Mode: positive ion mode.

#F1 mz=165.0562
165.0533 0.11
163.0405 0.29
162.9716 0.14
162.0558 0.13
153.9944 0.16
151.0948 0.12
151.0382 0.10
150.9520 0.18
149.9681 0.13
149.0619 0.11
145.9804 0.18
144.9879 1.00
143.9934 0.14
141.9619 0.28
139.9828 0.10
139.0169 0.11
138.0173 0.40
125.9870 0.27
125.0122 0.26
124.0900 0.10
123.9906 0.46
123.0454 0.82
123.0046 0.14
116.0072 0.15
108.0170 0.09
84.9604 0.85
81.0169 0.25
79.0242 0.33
Composition C9H9O3+; not identified further. This scan alone may not settle the call. Some main peaks are unassigned, so the spectrum may be mixed. It comes off at 145 s.

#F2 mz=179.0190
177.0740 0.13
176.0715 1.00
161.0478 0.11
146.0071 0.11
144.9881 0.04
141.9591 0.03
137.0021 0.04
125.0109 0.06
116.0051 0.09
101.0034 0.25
Best ion formula, uncertain: C4H12NaO2S2+. This ion alone may not settle the call. Some main peaks are unassigned, so the spectrum may be mixed. It comes off at 146 s.

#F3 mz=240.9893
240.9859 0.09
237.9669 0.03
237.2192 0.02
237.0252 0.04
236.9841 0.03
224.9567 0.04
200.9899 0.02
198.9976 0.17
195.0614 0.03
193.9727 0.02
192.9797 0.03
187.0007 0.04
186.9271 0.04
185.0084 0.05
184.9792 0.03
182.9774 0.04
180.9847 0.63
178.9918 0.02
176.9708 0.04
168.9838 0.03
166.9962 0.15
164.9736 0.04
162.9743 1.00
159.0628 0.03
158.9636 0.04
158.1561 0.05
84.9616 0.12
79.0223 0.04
Likely inorganic or metal-containing ion. It comes off at 150 s.

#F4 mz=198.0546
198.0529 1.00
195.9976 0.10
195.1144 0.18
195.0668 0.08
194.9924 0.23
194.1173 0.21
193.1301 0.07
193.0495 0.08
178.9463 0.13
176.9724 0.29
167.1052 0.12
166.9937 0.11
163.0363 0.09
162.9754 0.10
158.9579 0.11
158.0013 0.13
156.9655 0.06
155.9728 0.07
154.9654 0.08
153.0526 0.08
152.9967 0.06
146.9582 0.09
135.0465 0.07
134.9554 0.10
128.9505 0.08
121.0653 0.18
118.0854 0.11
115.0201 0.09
Best ion formula, uncertain: C10H9NNaO2+. This ion alone may not settle the call. Some main peaks are unassigned, so the spectrum may be mixed. It comes off at 150 s.

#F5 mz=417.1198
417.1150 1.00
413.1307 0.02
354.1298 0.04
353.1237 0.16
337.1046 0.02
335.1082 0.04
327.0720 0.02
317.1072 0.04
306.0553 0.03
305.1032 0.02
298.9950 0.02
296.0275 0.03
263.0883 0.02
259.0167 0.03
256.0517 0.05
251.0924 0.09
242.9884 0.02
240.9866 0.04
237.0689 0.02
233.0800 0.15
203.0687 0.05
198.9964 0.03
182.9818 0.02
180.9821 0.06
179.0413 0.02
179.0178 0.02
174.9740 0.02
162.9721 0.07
Composition C19H22NaO9+; not identified further. This ion alone may not settle the call. It comes off at 161 s.

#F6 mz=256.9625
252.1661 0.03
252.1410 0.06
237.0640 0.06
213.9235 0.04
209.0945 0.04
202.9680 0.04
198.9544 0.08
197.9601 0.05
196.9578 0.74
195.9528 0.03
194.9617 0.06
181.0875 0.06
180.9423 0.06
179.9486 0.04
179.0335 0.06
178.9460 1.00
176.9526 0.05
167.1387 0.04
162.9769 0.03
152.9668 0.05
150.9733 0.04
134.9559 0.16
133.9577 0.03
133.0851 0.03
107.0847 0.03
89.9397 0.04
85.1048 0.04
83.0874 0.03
Likely inorganic or metal-containing ion. It comes off at 169 s.

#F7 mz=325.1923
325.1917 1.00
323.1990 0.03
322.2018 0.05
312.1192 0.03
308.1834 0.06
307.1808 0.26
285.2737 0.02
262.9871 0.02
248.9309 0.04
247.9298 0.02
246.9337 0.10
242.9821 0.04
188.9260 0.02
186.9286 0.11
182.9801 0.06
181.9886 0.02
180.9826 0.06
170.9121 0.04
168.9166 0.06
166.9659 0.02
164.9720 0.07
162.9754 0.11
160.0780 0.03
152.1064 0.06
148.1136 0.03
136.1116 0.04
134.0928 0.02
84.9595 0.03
Best ion formula, uncertain: C20H25N2O2+. This scan alone may not settle the call. It comes off at 170 s.

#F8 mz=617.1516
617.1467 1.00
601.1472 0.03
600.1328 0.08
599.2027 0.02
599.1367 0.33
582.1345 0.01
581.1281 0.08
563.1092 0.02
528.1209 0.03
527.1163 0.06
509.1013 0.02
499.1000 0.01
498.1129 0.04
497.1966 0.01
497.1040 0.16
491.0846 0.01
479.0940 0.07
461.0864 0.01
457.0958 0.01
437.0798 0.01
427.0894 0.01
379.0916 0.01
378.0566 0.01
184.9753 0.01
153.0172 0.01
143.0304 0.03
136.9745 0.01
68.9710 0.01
[M+Na]+ of C27H30O15; best candidate, uncertain: Vicenin 2, O=c1cc(-c2ccc(O)cc2)oc2c(C3OC(CO)C(O)C(O)C3O)c(O)c(C3OC(CO)C(O)C(O)C3O)c(O)c12. Class: Flavonoids. It comes off at 175 s.
Peak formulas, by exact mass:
- 617.1467: C27H30NaO15+ precursor
- 599.1367: C27H28NaO14+
- 527.1163: C24H24NaO12+
- 498.1129: C23H23NaO11+•
- 497.1040: C23H22NaO11+
- 479.0940: C23H20NaO10+
Structure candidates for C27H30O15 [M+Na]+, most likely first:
- Vicenin 2, O=c1cc(-c2ccc(O)cc2)oc2c(C3OC(CO)C(O)C(O)C3O)c(O)c(C3OC(CO)C(O)C(O)C3O)c(O)c12 58%
- O=c1c(-c2ccc(O)cc2)coc2c(C3OC(CO)C(O)C(O)C3O)c(O)c(C3OC(CO)C(O)C(O)C3O)c(O)c12 19%
- other 23%

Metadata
Instrument: Maxis II HD Bruker q-TOF
Sample: material: NIH natural products library plate 15; method: filtering window 10 Da
Title: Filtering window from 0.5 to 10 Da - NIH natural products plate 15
Keywords: Spectral libraries, Filtering windows, NIH
